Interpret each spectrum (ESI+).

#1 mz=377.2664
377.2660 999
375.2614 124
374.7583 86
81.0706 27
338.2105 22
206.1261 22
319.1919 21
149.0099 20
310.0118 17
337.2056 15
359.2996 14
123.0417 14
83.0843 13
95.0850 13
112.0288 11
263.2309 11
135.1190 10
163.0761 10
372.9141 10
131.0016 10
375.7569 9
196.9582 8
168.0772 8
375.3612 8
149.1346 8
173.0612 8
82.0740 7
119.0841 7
Tentative composition C23H37O4+. This scan alone may not settle the call. Eluted at 9.0 min.

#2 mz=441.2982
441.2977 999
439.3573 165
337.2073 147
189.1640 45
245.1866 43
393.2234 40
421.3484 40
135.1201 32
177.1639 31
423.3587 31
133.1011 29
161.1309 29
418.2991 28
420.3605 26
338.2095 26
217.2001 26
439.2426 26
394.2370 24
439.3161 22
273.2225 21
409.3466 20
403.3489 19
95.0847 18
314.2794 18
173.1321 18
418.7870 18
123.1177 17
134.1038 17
Tentative composition C21H46O7P+. This scan alone may not settle the call. Eluted at 9.0 min.

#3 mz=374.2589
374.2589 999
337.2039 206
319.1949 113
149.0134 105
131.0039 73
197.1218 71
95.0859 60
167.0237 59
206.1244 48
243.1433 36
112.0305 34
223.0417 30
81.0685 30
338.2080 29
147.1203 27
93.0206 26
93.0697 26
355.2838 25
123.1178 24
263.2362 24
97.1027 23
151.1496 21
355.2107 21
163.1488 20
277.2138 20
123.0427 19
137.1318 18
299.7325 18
Small ions: 123.1178 C9H15+, 97.1027 C7H13+, 95.0859 C7H11+. No confident formula. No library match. Eluted at 9.0 min.

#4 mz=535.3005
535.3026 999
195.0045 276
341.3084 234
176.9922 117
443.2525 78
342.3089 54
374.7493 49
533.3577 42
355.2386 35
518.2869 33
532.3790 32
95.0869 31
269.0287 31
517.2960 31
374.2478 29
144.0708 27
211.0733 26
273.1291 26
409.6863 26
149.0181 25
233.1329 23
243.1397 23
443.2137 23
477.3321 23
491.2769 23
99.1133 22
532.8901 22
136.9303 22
Losses from the precursor: C6H12O6 to 355.2386. A weak lead: LPG 18:0, C24H49O9P, [M+Na]+. Confidence 0.58. Eluted at 8.9 min.

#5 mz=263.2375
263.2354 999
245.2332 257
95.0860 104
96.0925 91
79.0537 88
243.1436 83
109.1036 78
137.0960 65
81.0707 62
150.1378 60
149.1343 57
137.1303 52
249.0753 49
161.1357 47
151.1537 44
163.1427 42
The ion is C18H31O+. Possibly formed in the source. Eluted at 9.0 min.

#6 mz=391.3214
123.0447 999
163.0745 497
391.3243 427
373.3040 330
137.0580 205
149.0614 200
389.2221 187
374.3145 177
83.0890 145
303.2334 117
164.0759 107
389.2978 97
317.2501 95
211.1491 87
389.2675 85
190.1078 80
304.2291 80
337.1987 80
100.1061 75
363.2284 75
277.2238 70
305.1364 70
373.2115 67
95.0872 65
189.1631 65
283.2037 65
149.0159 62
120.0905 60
Tentative composition C25H43O3+. Confidence 0.61. Eluted at 9.1 min.

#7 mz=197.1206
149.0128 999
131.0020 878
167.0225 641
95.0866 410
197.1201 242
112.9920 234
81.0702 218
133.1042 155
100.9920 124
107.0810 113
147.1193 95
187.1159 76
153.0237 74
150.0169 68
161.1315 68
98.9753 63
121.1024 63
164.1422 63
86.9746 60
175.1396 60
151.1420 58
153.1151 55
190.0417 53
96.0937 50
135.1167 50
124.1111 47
Losses from the precursor: CH2O2 + H2O to 133.1042. Small ions: 121.1024 C9H13+. No confident formula. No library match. Eluted at 9.0 min.

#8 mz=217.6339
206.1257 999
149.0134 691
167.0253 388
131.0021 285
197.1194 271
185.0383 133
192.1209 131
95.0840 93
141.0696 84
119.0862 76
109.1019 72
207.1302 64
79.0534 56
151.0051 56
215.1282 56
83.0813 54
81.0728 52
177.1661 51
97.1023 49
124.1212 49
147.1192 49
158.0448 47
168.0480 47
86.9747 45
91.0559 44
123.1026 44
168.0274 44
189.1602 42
No confident formula. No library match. Eluted at 9.0 min.

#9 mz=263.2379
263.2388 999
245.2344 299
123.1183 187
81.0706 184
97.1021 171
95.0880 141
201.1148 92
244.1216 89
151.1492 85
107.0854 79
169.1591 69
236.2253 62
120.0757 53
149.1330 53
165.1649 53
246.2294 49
The ion is C18H31O+. Confidence 0.94. Eluted at 9.1 min.

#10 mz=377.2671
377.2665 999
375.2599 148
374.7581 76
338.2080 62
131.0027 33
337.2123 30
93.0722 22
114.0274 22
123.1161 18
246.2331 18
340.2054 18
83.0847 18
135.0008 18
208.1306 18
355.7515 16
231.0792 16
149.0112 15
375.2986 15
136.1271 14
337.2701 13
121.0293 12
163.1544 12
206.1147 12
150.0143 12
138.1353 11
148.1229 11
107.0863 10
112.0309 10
Tentative composition C23H37O4+. This scan alone may not settle the call. Eluted at 9.0 min.

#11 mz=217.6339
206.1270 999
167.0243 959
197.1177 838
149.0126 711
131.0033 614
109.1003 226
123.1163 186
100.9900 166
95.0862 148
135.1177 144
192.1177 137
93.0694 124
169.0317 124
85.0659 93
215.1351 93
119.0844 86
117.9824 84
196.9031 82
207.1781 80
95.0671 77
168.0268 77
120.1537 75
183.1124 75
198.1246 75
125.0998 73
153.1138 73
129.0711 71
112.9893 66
No confident formula. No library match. Eluted at 9.1 min.

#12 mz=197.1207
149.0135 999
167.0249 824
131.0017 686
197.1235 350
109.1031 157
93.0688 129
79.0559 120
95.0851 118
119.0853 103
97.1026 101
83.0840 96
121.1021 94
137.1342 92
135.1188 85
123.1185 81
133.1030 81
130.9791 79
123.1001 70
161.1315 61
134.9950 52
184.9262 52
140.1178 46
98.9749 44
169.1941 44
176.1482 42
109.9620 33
Small ions: 137.1342 C10H17+, 97.1026 C7H13+, 79.0559 C6H7+. No confident formula. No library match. Eluted at 9.0 min.

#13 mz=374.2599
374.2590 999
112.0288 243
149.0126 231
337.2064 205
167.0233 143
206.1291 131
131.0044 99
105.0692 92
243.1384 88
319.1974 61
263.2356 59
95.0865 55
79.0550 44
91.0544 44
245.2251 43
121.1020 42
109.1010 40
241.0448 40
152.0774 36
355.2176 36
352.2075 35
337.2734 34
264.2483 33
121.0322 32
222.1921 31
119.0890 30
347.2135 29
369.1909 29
Small ions: 121.1020 C9H13+, 95.0865 C7H11+, 79.0550 C6H7+. No confident formula. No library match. Eluted at 9.0 min.

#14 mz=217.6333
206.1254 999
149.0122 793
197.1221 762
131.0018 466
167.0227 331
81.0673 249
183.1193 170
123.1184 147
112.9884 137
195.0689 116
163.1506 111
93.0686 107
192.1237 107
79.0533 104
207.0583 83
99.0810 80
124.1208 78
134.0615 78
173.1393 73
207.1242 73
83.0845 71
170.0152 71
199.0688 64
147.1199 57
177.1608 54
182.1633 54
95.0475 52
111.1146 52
No confident formula. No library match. Eluted at 9.0 min.

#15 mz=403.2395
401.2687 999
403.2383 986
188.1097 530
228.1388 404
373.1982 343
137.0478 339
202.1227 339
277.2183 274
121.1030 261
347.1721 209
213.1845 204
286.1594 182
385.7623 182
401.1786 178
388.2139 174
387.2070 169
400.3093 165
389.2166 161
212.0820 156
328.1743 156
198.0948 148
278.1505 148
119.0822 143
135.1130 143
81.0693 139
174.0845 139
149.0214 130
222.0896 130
Small ions: 121.1030 C9H13+. No confident formula. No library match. Eluted at 9.1 min.

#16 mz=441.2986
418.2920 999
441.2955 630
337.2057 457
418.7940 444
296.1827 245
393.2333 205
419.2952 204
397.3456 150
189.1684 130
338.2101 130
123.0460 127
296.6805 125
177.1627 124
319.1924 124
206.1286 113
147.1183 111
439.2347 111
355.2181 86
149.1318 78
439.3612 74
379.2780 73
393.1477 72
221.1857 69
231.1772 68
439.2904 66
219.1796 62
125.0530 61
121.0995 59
Tentative composition C21H46O7P+. This scan alone may not settle the call. Much of the strong signal is not assigned to this ion. Eluted at 9.1 min.

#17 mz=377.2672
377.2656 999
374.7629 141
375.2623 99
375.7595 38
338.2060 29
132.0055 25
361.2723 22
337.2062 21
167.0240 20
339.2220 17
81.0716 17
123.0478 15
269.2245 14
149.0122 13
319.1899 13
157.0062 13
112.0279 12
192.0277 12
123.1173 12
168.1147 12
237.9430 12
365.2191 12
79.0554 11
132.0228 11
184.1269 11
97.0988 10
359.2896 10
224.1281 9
Tentative composition C23H37O4+. This scan alone may not settle the call. Eluted at 9.0 min.

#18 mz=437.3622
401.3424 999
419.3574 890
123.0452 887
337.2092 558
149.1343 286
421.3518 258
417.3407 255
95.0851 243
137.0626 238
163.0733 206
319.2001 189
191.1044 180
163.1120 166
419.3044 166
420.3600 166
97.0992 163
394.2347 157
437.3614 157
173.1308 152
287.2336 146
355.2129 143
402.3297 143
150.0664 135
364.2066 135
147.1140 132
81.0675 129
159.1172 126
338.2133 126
Losses from the precursor: 2 H2O to 401.3424. Tentative composition C27H49O4+. Eluted at 9.0 min.

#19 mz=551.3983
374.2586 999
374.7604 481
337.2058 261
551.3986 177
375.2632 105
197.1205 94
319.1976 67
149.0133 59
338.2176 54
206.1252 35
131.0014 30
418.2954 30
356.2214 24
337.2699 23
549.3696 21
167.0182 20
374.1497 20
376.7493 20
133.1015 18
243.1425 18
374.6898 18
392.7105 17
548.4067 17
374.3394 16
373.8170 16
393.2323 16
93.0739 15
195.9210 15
Tentative composition C31H56N2O4P+. This ion alone may not settle the call. Confidence 0.53. Eluted at 9.1 min.

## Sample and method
Source: Mus musculus
Mass spectrometer: maXis
Preparation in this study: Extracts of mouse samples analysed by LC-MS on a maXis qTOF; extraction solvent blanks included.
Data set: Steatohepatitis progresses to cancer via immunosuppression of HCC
